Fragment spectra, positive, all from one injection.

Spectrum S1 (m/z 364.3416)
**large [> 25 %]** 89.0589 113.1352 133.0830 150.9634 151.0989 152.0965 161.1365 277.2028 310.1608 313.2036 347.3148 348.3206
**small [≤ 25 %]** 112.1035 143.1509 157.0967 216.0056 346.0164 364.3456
Precursor loses NH3 to 347.3148. Composition C20H46NO4+; not identified further. This scan alone may not settle the call. Much of the strong signal is not assigned to this ion. Retention 460 s.

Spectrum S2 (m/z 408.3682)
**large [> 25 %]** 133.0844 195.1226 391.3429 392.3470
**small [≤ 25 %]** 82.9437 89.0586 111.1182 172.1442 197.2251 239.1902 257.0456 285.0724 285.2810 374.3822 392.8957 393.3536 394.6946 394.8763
Best ion formula, uncertain: C22H50NO5+. Retention 459 s.

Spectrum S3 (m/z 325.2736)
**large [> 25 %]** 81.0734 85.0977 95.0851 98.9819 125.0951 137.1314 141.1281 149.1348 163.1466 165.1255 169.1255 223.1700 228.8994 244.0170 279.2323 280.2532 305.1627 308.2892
Precursor loses C2H6O to 279.2323. Composition C20H37O3+; not identified further. Much of the strong signal is not assigned to this ion. Retention 467 s.

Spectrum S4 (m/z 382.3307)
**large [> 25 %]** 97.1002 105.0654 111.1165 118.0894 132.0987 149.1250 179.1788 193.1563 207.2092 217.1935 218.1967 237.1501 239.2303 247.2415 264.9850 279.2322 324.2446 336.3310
Small ions: 111.1165 C8H15+, 105.0654 C3H9N2O2+. Retention 466 s.

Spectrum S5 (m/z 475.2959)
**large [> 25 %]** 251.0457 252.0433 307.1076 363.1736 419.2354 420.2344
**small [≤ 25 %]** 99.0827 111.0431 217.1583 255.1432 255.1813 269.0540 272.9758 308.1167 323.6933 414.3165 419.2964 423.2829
Best ion formula, uncertain: C28H44O4P+. This scan alone may not settle the call. Retention 459 s.

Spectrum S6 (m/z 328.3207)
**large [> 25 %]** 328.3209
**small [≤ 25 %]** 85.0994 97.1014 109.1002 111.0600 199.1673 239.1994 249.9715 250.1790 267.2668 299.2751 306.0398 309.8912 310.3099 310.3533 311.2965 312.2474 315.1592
Precursor loses H2O to 310.3099. Composition C20H42NO2+; not identified further. Retention 461 s.

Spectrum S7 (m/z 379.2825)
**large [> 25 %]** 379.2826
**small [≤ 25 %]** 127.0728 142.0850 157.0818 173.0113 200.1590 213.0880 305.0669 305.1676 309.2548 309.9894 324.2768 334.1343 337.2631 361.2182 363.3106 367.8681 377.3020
Composition C21H40NaO4+; not identified further. This ion alone may not settle the call. Retention 457 s.

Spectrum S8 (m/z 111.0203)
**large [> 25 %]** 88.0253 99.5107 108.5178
Best ion formula, uncertain: C2H8O3P+. This scan alone may not settle the call. Much of the strong signal is not assigned to this ion. Retention 463 s.

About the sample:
Source: Homo sapiens
MS platform: maXis
Extract: ethanol-water (1:1)
Clinical group: psoriasis
Method: C18 reverse phase, ESI positive, maXis
Material: skin swab
Data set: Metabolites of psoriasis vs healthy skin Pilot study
